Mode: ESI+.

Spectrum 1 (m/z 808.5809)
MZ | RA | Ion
146.9818 | 88 | C2H5NaO4P+
465.2377 | 6 | C23H39NaO6P+
603.5347 | 49 | C39H71O4+
625.5164 | 100 | 
749.5090 | 29 | C41H75NaO8P+
808.5837 | 11 | precursor
-> Best ion formula, uncertain: C44H84NNaO8P+. Class: Glycerophospholipids. Confidence 0.64. Eluted at 1249 s.

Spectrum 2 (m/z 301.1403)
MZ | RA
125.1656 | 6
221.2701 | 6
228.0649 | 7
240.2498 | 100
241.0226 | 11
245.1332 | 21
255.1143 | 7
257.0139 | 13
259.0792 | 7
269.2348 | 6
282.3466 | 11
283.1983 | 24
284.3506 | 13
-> Best ion formula, uncertain: C16H22NaO4+. This scan alone may not settle the call. Eluted at 1248 s.

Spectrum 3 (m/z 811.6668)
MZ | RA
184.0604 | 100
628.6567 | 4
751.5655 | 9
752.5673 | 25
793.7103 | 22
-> The ion is C47H92N2O6P+. This scan alone may not settle the call. Eluted at 1326 s.

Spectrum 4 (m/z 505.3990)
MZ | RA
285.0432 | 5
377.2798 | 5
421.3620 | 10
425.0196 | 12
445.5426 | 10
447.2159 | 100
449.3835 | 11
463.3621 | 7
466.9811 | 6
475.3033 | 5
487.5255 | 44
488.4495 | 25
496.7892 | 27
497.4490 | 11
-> Best ion formula, uncertain: C30H53N2O4+. This scan alone may not settle the call. Much of the strong signal is not assigned to this ion. Eluted at 1239 s.

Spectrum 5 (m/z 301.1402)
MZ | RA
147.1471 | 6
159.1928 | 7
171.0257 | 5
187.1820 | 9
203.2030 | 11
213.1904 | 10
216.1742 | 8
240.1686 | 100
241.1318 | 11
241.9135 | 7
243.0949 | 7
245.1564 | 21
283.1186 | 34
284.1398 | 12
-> The ion is C16H22NaO4+. Another ion of the same compound would help confirm this. Eluted at 1155 s.

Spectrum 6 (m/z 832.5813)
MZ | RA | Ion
146.9819 | 43 | C2H5NaO4P+
341.3054 | 8 | C21H41O3+
489.2382 | 5 | C25H39NaO6P+
627.5351 | 15 | C41H71O4+
649.5173 | 100 | 
773.5095 | 13 | C43H75NaO8P+
-> A weak lead: PC 38:4, C46H84NO8P, [M+Na]+. Confidence 0.50. Eluted at 1236 s.

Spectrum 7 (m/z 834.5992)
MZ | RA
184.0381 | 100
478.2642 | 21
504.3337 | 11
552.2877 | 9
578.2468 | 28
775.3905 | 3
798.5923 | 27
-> Best ion formula, uncertain: C48H85NO8P+. This scan alone may not settle the call. Eluted at 1219 s.

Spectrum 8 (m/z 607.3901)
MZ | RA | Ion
439.2031 | 25 | C26H32O4P+
495.2656 | 100 | C30H40O4P+
551.3289 | 26 | C34H48O4P+
-> Ion C38H56O4P+, likely [M+H]+ of C38H55O4P; structure open. Confidence 0.88. Eluted at 1264 s.
Possible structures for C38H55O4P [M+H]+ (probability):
- CC(C)(C)c1ccc(OP(=O)(Oc2ccc(C(C)(C)C)cc2C(C)(C)C)Oc2ccc(C(C)(C)C)cc2C(C)(C)C)cc1 (in silico) (16%)
- (2-tert-butylphenyl) bis(2,4-ditert-butylphenyl) phosphate, CC(C)(C)c1ccc(OP(=O)(Oc2ccccc2C(C)(C)C)Oc2ccc(C(C)(C)C)cc2C(C)(C)C)c(C(C)(C)C)c1 (4%)
- none of these (80%)

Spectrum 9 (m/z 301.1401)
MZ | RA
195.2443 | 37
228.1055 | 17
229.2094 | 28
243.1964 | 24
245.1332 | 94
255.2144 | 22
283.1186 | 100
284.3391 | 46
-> Best ion formula, uncertain: C16H22NaO4+. This scan alone may not settle the call. Eluted at 1286 s.

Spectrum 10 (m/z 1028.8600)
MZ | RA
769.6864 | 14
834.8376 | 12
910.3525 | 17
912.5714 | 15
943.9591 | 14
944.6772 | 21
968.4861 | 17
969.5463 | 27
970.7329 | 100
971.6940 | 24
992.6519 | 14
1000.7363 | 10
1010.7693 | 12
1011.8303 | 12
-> Best ion formula, uncertain: C67H114NO6+. This scan alone may not settle the call. Much of the strong signal is not assigned to this ion. Eluted at 1282 s.

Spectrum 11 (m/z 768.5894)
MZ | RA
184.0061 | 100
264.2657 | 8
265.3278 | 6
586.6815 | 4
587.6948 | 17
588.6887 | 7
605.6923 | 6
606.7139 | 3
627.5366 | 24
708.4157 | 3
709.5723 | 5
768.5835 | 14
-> Best ion formula, uncertain: C44H83NO7P+. This scan alone may not settle the call. Eluted at 1203 s.

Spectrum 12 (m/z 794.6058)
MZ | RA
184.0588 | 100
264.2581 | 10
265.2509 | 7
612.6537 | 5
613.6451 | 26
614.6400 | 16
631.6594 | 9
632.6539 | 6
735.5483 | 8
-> Best ion formula, uncertain: C46H85NO7P+. Another ion of the same compound would help confirm this. Eluted at 1200 s.

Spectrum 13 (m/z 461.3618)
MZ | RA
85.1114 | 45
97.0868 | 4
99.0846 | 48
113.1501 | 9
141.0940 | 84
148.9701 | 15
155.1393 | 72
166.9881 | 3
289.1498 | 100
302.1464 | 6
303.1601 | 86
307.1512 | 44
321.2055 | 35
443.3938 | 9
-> The ion is C29H49O4+. This scan alone may not settle the call. Much of the strong signal is not assigned to this ion. Eluted at 1296 s.

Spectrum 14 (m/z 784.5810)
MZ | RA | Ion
146.9819 | 100 | C2H5NaO4P+
441.2376 | 6 | C21H39NaO6P+
579.5347 | 55 | C37H71O4+
601.5167 | 54 | 
725.5089 | 17 | C39H75NaO8P+
784.5832 | 6 | precursor
-> Best ion formula, uncertain: C42H84NNaO8P+. Class: Glycerophospholipids. Confidence 0.63. Eluted at 1313 s.

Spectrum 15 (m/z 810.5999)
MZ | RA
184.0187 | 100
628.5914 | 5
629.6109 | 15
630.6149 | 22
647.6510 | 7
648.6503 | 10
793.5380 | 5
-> Best ion formula, uncertain: C46H85NO8P+. Much of the strong signal is not assigned to this ion. Eluted at 1181 s.

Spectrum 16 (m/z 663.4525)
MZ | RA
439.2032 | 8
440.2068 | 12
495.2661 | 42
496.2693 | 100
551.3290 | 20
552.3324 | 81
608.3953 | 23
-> [M+H]+ of C42H63O4P; best candidate, uncertain: Tris(2,4-di-tert-butylphenyl)phosphate, CC(C)(C)c1ccc(OP(=O)(Oc2ccc(C(C)(C)C)cc2C(C)(C)C)Oc2ccc(C(C)(C)C)cc2C(C)(C)C)c(C(C)(C)C)c1. Eluted at 1263 s.

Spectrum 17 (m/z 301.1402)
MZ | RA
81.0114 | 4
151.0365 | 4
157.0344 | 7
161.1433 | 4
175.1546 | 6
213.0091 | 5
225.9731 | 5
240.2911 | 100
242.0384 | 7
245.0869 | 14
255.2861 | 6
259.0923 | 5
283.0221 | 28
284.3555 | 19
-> The ion is C16H22NaO4+. Another ion of the same compound would help confirm this. Eluted at 1178 s.

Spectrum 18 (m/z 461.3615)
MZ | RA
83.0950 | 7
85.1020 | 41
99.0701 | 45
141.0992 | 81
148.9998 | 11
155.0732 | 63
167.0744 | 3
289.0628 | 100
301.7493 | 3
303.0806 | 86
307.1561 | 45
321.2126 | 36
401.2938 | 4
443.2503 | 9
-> The ion is C29H49O4+. This scan alone may not settle the call. Much of the strong signal is not assigned to this ion. Eluted at 1185 s.

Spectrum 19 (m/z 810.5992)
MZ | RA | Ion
183.9926 | 100 | C7H5O4P+•
478.3178 | 13 | 
554.2473 | 19 | 
772.5177 | 10 | 
774.5284 | 3 | 
-> Best ion formula, uncertain: C46H85NO8P+. Class: Glycerophospholipids. Confidence 0.84. Eluted at 1209 s.

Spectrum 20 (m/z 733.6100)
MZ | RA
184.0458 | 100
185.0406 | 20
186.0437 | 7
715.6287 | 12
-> Best ion formula, uncertain: C42H86O7P+. This scan alone may not settle the call. Much of the strong signal is not assigned to this ion. Eluted at 1216 s.

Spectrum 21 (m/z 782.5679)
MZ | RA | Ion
184.0599 | 100 | C8H10NO4+
598.5280 | 4 | 
599.4955 | 14 | 
722.5475 | 20 | C42H77NO6P+
723.4917 | 95 | 
-> Probably PC 36:4, C44H81NO8P, as [M]+. Confidence 0.80. Eluted at 1131 s.

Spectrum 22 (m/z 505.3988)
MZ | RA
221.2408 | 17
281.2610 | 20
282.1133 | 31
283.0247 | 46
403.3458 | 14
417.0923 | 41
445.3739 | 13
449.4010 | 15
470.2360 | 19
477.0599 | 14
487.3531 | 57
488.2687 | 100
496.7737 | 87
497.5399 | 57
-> Best ion formula, uncertain: C30H53N2O4+. This scan alone may not settle the call. Eluted at 1118 s.

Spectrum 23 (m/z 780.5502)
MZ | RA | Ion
146.9819 | 89 | C2H5NaO4P+
465.2381 | 6 | C23H39NaO6P+
575.5041 | 49 | C37H67O4+
597.4856 | 100 | 
721.4784 | 27 | C39H71NaO8P+
780.5522 | 10 | precursor
-> Ion C42H80NNaO8P+, likely [M+Na]+ of C42H80NO8P; structure open. Confidence 0.83. Eluted at 1134 s.

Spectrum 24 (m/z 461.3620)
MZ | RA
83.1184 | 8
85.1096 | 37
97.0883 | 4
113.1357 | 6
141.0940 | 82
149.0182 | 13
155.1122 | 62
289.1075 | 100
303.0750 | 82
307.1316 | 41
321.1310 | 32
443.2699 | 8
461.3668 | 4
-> The ion is C29H49O4+. This scan alone may not settle the call. Much of the strong signal is not assigned to this ion. Eluted at 1262 s.

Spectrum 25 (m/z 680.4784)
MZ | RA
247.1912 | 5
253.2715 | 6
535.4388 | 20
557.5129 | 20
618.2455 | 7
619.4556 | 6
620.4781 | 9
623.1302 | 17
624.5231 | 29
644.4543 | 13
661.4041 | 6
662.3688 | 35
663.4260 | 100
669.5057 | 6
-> Best ion formula, uncertain: C42H67NO4P+. Another ion of the same compound would help confirm this. Eluted at 1266 s.

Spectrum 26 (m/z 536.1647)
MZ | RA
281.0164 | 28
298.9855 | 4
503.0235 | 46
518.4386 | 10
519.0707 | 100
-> Reads as siloxane background ion. This scan alone may not settle the call. Confidence 0.93. Eluted at 1123 s.

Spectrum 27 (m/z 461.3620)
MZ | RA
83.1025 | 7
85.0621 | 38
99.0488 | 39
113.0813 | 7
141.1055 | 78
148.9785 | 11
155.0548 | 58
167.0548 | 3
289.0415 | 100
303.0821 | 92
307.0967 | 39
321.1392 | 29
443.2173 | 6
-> The ion is C29H49O4+. This scan alone may not settle the call. Much of the strong signal is not assigned to this ion. Eluted at 1153 s.

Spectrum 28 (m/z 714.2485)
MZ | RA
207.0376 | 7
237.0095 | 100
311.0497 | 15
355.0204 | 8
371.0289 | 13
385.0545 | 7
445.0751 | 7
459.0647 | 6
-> Formula candidates: C34H40N3O14+ (89% of fragment height). Eluted at 1279 s.

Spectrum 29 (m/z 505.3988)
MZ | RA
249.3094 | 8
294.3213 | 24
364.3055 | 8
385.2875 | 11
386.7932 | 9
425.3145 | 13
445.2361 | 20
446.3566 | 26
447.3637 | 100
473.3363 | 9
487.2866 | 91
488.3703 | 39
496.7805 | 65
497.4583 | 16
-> Best ion formula, uncertain: C30H53N2O4+. This scan alone may not settle the call. Eluted at 1323 s.

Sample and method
Organism or sample type: Homo sapiens
MS platform: LTQ Velos ETD
Sample: method: lipidomics LC-MS/MS positive mode; material: cerebrospinal fluid; clinical group: reference population (no known metabolic disease)
Data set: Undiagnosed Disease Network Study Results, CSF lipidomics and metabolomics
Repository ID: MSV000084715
